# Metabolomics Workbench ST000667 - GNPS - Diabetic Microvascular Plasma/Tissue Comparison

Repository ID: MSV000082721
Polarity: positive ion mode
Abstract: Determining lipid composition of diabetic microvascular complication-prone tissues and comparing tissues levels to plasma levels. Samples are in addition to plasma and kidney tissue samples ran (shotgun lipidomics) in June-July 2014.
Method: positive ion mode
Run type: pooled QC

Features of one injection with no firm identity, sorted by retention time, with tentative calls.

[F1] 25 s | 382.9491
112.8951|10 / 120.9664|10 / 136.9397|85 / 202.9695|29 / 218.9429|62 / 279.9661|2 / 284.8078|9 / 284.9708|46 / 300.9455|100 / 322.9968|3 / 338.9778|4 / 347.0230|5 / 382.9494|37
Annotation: Reads as inorganic or metal-containing ion. Estimated probability 0.80.

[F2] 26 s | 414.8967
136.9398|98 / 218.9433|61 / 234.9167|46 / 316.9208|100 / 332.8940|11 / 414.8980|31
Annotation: Reads as inorganic or metal-containing ion. Estimated probability 0.80.

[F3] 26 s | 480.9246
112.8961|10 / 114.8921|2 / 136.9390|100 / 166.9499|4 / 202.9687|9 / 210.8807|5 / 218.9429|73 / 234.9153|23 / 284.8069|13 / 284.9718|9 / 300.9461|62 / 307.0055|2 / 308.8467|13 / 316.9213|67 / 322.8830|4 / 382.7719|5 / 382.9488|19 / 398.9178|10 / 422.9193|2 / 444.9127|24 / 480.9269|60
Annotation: Reads as inorganic or metal-containing ion. Estimated probability 0.80.

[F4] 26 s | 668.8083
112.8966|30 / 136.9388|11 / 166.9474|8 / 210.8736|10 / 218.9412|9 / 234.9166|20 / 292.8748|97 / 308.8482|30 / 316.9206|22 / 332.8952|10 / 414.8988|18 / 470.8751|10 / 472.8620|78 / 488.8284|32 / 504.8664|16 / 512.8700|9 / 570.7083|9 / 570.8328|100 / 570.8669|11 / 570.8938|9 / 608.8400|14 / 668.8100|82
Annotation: Reads as inorganic or metal-containing ion. Estimated probability 0.80.

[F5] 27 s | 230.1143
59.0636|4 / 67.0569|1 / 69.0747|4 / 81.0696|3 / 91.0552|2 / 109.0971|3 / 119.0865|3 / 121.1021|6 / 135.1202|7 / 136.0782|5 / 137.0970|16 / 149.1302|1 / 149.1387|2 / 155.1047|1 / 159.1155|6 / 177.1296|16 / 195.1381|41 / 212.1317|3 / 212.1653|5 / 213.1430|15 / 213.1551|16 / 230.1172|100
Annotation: Tentative composition C9H21KNO3+. Another ion of the same compound would help confirm this.

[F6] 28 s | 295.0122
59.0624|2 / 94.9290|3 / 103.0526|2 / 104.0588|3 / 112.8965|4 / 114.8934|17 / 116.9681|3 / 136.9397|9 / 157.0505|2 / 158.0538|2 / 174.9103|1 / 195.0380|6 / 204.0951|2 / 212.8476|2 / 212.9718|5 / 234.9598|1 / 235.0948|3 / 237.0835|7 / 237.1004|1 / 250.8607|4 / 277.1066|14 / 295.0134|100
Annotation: Reads as inorganic or metal-containing ion. A better scan would help confirm this. Estimated probability 0.78.

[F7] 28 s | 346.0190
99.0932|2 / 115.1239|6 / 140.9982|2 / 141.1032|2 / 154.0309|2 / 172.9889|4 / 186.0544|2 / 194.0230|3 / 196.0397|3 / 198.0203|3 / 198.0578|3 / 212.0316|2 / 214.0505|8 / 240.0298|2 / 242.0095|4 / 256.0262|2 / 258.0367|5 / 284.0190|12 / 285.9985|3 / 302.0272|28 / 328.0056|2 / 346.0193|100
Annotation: Reads as metal adduct ion. Estimated probability 0.65.

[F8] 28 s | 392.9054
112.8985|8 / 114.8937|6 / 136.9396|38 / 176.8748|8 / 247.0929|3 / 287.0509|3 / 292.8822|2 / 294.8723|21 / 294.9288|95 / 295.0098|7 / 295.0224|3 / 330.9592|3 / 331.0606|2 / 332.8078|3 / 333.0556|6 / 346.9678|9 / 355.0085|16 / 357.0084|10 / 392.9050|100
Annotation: Reads as inorganic or metal-containing ion. Estimated probability 0.80.

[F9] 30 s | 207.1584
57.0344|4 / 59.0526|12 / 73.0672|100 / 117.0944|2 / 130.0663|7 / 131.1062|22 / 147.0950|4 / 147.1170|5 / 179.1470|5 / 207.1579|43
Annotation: The ion is C10H23O4+. Another ion of the same compound would help confirm this.

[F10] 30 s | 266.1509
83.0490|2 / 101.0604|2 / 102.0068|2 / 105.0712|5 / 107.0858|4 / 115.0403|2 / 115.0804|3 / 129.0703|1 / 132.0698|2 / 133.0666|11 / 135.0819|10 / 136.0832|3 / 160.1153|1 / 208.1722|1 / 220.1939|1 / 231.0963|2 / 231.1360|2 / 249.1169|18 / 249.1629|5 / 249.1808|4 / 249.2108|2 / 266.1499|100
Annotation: By mass alone: 135.0819 C9H11O+, 129.0703 C10H9+, 107.0858 C8H11+, 105.0712 C8H9+.

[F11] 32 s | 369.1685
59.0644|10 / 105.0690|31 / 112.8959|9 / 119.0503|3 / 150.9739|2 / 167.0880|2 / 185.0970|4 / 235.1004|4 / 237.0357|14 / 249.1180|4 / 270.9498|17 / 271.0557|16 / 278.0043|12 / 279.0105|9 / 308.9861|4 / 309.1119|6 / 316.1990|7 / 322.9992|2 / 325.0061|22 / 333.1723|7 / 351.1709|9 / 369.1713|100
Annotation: Tentative composition C22H25O5+.

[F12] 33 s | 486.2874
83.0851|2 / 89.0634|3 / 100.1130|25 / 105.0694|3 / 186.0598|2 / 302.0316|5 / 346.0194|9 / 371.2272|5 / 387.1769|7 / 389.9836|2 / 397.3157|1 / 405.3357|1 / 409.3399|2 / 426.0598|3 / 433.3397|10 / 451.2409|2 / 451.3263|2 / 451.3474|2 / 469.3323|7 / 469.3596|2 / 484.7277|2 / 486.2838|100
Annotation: By mass alone: 100.1130 C6H14N+, 83.0851 C6H11+.

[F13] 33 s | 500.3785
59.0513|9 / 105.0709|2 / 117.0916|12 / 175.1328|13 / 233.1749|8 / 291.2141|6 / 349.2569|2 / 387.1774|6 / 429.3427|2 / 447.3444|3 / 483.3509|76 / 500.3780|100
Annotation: [M+NH4]+ of C24H50O9; a weak lead is PPG (8), CC(O)COC(C)COC(C)COC(C)COC(C)COC(C)COC(C)COC(C)CO or something close to it. Class: Organooxygen compounds. Estimated probability 0.67.
Ranked candidates for C24H50O9 [M+NH4]+: PPG (8), CC(O)COC(C)COC(C)COC(C)COC(C)COC(C)COC(C)COC(C)CO, p=0.19; CC(O)COC(C)COC(C)COC(C)COCC(C)OCC(C)OCC(C)OCC(C)O, p=0.07; OCCCOCCCOCCCOCCCOCCCOCCCOCCCOCCCO, p=0.06; other, p=0.68

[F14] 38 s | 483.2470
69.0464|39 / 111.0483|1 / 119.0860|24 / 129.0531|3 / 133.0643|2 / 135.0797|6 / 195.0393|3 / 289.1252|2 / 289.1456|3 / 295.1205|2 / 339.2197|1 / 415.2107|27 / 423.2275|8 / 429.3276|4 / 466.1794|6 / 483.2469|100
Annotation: Losses from the precursor: C2H4O2 to 423.2275. By mass alone: 119.0860 C9H11+.

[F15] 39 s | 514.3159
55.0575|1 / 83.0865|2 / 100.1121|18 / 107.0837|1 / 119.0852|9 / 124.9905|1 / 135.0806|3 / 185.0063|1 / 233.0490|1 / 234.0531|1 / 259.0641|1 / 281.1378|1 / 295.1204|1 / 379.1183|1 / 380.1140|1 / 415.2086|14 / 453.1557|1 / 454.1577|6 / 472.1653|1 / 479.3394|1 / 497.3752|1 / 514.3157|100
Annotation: By mass alone: 100.1121 C6H14N+, 83.0865 C6H11+.

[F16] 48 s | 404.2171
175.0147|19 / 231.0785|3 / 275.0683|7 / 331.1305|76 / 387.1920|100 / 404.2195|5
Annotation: Reads as metal adduct ion. Estimated probability 0.57.

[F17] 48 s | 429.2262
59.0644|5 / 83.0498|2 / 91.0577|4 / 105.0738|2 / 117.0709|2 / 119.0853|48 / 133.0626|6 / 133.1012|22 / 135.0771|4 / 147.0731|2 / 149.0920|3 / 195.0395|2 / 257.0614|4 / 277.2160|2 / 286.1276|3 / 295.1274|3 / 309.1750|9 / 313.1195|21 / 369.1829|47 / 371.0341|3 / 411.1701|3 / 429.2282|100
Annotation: By mass alone: 149.0920 C5H13N2O3+, 133.1012 C10H13+, 119.0853 C9H11+.

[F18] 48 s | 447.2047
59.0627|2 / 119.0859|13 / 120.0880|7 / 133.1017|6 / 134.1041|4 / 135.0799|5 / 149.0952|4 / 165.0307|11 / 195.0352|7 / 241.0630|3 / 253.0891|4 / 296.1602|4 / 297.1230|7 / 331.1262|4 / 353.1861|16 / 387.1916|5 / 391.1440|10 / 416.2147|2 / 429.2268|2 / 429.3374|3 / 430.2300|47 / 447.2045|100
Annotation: Losses from the precursor: C4H8 to 391.1440. By mass alone: 133.1017 C10H13+, 119.0859 C9H11+.

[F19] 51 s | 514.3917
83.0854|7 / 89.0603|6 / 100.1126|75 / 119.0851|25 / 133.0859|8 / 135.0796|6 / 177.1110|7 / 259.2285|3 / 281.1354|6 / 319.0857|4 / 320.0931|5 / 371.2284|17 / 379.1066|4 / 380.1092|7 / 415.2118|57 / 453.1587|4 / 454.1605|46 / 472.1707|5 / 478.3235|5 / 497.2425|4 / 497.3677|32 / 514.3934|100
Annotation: Tentative composition C25H56NO9+. A better scan would help confirm this. Estimated probability 0.64.

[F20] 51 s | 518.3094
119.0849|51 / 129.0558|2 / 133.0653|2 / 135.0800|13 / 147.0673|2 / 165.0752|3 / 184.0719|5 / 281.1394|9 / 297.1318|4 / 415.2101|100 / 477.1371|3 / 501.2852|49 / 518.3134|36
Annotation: Losses from the precursor: NH3 to 501.2852.

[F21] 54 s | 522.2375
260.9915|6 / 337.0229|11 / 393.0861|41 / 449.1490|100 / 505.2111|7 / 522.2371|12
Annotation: Formula candidates: C23H40NO10S+ 0.30.

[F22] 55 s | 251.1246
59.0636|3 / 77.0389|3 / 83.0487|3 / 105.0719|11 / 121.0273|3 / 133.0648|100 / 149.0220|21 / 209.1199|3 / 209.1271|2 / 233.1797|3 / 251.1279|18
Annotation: Tentative composition C12H20NaO4+. The call may need more than this one scan. Estimated probability 0.55.
